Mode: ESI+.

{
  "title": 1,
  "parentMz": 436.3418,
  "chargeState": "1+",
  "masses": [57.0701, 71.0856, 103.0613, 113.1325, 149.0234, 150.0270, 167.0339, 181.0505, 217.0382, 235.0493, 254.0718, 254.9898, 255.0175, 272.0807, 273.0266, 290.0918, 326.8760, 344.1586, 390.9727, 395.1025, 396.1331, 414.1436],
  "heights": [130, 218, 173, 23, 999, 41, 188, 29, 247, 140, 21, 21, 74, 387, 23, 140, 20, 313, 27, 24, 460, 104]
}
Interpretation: C26H46NO4+; most likely C26H42O4 as [M+NH4]+. No structure assigned. Elutes at 122 s.

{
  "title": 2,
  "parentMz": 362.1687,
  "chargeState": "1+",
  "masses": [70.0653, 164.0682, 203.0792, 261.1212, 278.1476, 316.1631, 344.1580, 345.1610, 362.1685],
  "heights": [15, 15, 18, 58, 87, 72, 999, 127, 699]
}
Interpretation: C16H25N3NaO5+; most likely C16H25N3O5 as [M+Na]+. No structure assigned. Likely class: Carboxylic acids and derivatives. Confidence 0.88. Elutes at 121 s.
Assigned peaks: 261.1212 C12H18N2NaO3+ (C4H7NO2 lost) | 278.1476 C12H21N3NaO3+ (C4H4O2 lost) | 316.1631 C15H23N3NaO3+ (CH2O2 lost) | 344.1580 C16H23N3NaO4+ (H2O lost) | 362.1685 C16H25N3NaO5+ precursor

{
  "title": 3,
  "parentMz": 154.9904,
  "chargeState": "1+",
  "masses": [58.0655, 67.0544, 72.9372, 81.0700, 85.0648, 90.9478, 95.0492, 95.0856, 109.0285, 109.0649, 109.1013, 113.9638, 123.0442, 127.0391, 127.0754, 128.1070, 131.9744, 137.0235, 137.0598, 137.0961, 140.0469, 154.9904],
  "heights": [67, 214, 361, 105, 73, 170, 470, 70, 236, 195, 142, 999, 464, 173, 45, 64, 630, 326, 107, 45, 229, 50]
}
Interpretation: Reads as iron adduct ion (FeC4H7N2O+). A better scan would help confirm this. Confidence 0.91. Elutes at 127 s.

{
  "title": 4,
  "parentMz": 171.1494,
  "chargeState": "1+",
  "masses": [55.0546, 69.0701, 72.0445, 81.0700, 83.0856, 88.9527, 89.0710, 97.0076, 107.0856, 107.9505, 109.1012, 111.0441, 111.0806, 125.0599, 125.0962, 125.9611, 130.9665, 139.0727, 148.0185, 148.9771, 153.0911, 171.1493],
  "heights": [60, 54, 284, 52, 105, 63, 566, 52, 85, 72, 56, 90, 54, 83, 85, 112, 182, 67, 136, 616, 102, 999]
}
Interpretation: Tentative composition C9H19N2O+. Elutes at 130 s.

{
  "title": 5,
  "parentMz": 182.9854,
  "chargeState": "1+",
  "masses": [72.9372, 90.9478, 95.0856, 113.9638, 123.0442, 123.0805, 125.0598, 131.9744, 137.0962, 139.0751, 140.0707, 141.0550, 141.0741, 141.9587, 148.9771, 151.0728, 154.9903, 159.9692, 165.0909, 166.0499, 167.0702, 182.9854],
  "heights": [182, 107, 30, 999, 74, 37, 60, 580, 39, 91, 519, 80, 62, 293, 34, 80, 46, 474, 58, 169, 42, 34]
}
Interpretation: Likely inorganic or metal-containing ion. Confidence 0.80. Elutes at 130 s.

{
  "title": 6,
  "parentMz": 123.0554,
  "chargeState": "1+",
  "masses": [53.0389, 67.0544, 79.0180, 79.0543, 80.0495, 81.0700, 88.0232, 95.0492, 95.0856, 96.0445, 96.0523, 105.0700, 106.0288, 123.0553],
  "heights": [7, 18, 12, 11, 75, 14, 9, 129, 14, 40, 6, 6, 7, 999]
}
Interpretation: The ion is C6H7N2O+. Elutes at 130 s.

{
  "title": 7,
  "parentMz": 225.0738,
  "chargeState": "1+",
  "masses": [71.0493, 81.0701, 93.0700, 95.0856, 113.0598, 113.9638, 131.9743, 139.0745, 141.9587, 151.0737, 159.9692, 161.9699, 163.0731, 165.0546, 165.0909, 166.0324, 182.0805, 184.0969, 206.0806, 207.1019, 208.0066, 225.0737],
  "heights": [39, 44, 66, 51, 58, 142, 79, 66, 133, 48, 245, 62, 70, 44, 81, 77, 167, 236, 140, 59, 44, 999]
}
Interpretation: Tentative composition C9H14NaO5+. A better scan would help confirm this. Elutes at 132 s.

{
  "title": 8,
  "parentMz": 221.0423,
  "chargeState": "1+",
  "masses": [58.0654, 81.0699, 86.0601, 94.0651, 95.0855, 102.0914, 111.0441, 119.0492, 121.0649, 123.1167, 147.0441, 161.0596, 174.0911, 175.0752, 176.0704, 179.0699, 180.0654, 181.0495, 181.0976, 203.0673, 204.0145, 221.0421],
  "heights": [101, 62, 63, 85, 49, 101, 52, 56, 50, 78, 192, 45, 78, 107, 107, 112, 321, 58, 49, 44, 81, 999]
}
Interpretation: Tentative composition C9H10NaO5+. A better scan would help confirm this. Elutes at 125 s.

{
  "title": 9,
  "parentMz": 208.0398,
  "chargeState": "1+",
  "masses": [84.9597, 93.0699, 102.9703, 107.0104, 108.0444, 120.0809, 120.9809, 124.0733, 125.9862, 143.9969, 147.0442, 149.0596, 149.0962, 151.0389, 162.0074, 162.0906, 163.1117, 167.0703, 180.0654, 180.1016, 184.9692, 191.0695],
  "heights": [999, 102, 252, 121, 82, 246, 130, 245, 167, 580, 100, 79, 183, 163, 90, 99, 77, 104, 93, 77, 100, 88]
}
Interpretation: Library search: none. No confident formula. Elutes at 121 s.

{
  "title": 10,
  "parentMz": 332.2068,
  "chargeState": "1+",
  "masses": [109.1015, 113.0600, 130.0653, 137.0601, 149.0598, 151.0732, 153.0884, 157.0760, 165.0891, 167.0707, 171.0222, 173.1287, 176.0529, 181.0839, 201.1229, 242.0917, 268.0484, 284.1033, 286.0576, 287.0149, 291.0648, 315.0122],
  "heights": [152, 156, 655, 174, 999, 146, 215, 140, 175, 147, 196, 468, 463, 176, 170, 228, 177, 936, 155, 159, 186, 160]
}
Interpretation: Tentative composition C16H30NO6+. Some main peaks are unassigned, so the spectrum may be mixed. Elutes at 125 s.

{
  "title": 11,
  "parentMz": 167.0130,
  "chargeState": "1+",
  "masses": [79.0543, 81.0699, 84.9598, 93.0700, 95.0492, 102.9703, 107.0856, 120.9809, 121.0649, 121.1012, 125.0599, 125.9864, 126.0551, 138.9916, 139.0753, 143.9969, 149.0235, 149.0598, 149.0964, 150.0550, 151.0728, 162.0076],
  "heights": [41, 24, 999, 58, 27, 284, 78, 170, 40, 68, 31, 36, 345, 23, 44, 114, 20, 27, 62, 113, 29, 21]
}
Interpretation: Reads as calcium adduct ion (CaC5H7N2O2+). Confidence 0.89. Elutes at 129 s.

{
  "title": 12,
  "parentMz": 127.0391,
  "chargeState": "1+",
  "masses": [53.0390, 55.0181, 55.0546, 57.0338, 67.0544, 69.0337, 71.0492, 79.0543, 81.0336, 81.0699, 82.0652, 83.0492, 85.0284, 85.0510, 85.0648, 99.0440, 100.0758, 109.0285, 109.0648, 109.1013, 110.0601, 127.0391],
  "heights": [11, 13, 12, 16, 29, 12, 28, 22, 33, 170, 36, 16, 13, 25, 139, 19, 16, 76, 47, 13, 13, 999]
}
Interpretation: The ion is C6H7O3+. Elutes at 126 s.

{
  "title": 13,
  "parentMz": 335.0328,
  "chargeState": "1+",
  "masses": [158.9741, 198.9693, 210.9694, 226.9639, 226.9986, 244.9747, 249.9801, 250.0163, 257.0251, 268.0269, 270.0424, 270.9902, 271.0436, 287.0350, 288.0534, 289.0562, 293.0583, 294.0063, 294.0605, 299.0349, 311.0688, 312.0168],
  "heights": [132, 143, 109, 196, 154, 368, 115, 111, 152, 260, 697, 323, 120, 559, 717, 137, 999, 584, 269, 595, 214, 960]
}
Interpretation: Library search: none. No confident formula. Elutes at 125 s.

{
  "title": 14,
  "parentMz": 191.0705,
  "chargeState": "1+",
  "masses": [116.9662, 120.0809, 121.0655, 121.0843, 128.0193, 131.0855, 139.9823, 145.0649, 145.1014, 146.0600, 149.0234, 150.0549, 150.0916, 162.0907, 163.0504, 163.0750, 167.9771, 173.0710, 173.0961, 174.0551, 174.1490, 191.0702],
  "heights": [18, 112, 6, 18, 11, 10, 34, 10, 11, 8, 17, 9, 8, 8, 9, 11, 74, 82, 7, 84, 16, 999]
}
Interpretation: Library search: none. No confident formula. Mass differences fit C3H6 to 149.0234. Low-mass fragments fit 131.0855 C10H11+, 121.0655 C8H9O+. Elutes at 132 s.

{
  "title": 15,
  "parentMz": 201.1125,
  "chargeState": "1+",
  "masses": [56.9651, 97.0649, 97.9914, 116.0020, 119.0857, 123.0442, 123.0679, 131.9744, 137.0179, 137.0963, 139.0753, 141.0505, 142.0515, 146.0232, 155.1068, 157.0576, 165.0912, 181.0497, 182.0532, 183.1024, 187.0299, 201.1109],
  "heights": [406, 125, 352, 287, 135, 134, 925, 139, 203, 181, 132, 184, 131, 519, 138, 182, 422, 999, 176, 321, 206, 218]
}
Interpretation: Tentative composition C10H17O4+. Some main peaks are unassigned, so the spectrum may be mixed. Elutes at 129 s.

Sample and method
Species: Alternaria
Acquired on: Q Exactive
Study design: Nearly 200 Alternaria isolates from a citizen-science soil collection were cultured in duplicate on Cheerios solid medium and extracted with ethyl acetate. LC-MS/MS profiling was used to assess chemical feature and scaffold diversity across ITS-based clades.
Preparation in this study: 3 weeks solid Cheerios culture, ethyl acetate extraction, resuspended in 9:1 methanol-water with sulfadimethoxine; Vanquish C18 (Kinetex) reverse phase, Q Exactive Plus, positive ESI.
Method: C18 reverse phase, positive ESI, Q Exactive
Extract: ethyl acetate
Time: 3 weeks
Material: fungal culture extract
Data set: Chemical and Genetic Fungal Diversity
Keywords: LCMS, ALTERNARIA
Accession: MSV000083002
